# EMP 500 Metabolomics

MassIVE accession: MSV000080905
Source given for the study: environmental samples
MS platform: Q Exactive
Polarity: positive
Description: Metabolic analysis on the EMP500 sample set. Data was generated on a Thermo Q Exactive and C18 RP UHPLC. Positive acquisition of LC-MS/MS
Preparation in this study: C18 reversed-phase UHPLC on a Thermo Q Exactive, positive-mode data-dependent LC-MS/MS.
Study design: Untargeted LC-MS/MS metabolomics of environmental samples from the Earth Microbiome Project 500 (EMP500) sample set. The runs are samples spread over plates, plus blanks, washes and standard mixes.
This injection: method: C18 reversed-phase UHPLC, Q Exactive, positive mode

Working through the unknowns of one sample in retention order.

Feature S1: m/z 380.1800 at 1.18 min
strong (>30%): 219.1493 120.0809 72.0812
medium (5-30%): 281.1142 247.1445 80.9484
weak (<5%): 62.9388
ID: [M+H]+ of C18H25N3O6; a weak lead is Val-Phe-Asp, CC(C)C(N)C(=O)NC(Cc1ccccc1)C(=O)NC(CC(=O)O)C(=O)O or something close to it. Likely class: Polypeptides.
Ranked candidates for C18H25N3O6 [M+H]+: Val-Phe-Asp, CC(C)C(N)C(=O)NC(Cc1ccccc1)C(=O)NC(CC(=O)O)C(=O)O 0.62; not listed 0.38
Fragment ions: 281.1142: C13H17N2O5+; 247.1445: C14H19N2O2+; 219.1493: C13H19N2O+; 120.0809: C8H10N+; 72.0812: C4H10N+

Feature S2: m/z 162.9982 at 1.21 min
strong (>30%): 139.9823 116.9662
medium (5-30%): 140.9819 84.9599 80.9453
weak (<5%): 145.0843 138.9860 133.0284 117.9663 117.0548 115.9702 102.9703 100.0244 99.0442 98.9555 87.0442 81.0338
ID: Likely inorganic or metal-containing ion.

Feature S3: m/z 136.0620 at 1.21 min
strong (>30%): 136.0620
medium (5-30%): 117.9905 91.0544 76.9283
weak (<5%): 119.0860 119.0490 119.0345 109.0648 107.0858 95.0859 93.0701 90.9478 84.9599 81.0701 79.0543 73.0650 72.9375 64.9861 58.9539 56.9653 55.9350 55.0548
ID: Best ion formula, uncertain: C5H6N5+. This scan alone may not settle the call.

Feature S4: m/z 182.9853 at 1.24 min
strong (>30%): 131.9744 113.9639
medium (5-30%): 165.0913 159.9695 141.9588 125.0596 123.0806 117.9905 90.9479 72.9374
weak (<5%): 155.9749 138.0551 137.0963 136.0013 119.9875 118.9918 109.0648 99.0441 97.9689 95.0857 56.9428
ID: Likely inorganic or metal-containing ion.

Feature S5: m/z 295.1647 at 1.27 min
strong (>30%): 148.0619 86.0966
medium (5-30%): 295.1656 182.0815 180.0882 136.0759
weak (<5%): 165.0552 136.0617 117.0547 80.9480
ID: [M+H]+ of C15H22N2O4; a weak lead is H-Leu-Tyr-OH, CC(C)CC(N)C(=O)NC(Cc1ccc(O)cc1)C(=O)O or something close to it. Likely class: Carboxylic acids and derivatives.
Ranked candidates for C15H22N2O4 [M+H]+: H-Leu-Tyr-OH, CC(C)CC(N)C(=O)NC(Cc1ccc(O)cc1)C(=O)O 0.62; Ile-Tyr, CCC(C)C(N)C(=O)NC(Cc1ccc(O)cc1)C(=O)O 0.11; not listed 0.27
Fragment ions: 295.1656: C15H23N2O4+ precursor; 182.0815: C9H12NO3+; 165.0552: C9H9O3+; 136.0759: C8H10NO+; 86.0966: C5H12N+

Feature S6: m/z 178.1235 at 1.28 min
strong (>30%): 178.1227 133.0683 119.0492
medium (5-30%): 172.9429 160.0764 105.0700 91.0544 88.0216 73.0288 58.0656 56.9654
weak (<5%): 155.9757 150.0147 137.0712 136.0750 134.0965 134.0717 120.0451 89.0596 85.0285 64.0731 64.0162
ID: Composition C11H16NO+; not identified further. This scan alone may not settle the call.

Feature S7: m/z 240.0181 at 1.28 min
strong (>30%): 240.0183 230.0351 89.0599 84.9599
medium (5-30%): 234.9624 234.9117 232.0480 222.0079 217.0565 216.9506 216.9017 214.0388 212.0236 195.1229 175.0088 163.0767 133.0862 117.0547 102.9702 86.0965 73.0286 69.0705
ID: By mass alone: 117.0547 C5H9O3+, 89.0599 C4H9O2+, 73.0286 C3H5O2+.

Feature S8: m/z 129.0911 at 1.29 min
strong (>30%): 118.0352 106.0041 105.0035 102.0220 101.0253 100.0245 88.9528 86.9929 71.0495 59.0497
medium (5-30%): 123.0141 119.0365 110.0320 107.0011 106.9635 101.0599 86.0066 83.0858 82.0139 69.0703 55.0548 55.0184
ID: Composition C7H13O2+; not identified further. This scan alone may not settle the call. Much of the strong signal is not assigned to this ion.

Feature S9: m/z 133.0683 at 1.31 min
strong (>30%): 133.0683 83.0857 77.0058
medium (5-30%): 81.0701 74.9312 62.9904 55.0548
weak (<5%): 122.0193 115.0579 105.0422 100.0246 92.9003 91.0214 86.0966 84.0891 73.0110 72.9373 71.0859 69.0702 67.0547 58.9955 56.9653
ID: Losses from the precursor: C3H6 to 91.0214, C4H8 to 77.0058. By mass alone: 83.0857 C6H11+, 71.0859 C5H11+, 55.0548 C4H7+.

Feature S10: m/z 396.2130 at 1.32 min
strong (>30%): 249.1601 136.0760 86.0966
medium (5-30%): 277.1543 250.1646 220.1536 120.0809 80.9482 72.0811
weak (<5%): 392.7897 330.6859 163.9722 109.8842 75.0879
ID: [M+H]+ of C19H29N3O6; a weak lead is Leu-Tyr-Thr, CC(C)CC(N)C(=O)NC(Cc1ccc(O)cc1)C(=O)NC(C(=O)O)C(C)O or something close to it.
Fragment ions: 277.1543: C15H21N2O3+; 249.1601: C14H21N2O2+; 220.1536: C10H22NO4+; 136.0760: C8H10NO+; 120.0809: C8H10N+; 86.0966: C5H12N+; 72.0811: C4H10N+

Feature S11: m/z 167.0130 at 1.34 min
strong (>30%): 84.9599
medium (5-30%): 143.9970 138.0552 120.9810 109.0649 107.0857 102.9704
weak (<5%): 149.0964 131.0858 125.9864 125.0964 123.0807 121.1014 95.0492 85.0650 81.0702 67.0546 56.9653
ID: Likely inorganic or metal-containing ion.

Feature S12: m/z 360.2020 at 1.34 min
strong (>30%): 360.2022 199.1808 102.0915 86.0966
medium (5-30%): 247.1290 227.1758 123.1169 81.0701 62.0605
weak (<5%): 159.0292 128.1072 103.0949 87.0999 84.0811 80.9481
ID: By mass alone: 123.1169 C9H15+, 86.0966 C5H12N+, 81.0701 C6H9+, 62.0605 C2H8NO+.

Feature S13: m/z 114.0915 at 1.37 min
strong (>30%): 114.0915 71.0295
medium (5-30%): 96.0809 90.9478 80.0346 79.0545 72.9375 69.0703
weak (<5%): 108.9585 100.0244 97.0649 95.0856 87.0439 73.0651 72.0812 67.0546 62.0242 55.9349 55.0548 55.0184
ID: Composition C6H12NO+; not identified further.

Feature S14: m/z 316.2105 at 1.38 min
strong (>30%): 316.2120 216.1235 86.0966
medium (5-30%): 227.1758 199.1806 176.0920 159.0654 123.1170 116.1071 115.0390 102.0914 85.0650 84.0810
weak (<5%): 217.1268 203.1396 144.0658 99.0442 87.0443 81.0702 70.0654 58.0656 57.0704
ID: Tentatively COC(=O)CCC(=O)OCCN1C(C)(C)CC(O)CC1(C)C (C16H29NO5, [M+H]+).
Ranked candidates for C16H29NO5 [M+H]+: COC(=O)CCC(=O)OCCN1C(C)(C)CC(O)CC1(C)C 0.55; C=C(CC(=O)OC)OOCCN1C(C)(C)CC(O)CC1(C)C 0.04; not listed 0.41
Fragment ions: 316.2120: C16H30NO5+ precursor; 216.1235: C10H18NO4+; 176.0920: C7H14NO4+; 159.0654: C7H11O4+; 123.1170: C9H15+; 116.1071: C6H14NO+; 115.0390: C5H7O3+; 102.0914: C5H12NO+; 99.0442: C5H7O2+; 86.0966: C5H12N+; 85.0650: C5H9O+; 84.0810: C5H10N+; 81.0702: C6H9+; 58.0656: C3H8N+

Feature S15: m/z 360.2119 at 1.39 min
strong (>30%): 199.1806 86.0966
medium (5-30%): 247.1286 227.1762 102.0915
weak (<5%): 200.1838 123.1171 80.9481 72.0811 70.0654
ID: C16H30N3O6+; most likely C16H29N3O6 as [M+H]+. No structure assigned.
Ranked candidates for C16H29N3O6 [M+H]+: Ile-Ile-Asp, CCC(C)C(N)C(=O)NC(C(=O)NC(CC(=O)O)C(=O)O)C(C)CC 0.11; Ile-Leu-Asp, CCC(C)C(N)C(=O)NC(CC(C)C)C(=O)NC(CC(=O)O)C(=O)O 0.09; Leu-Ile-Asp, CCC(C)C(NC(=O)C(N)CC(C)C)C(=O)NC(CC(=O)O)C(=O)O 0.08; Leu-Leu-Asp, CC(C)CC(N)C(=O)NC(CC(C)C)C(=O)NC(CC(=O)O)C(=O)O 0.06; not listed 0.66
Fragment ions: 247.1286: C10H19N2O5+; 227.1762: C12H23N2O2+; 199.1806: C11H23N2O+; 102.0915: C5H12NO+; 86.0966: C5H12N+
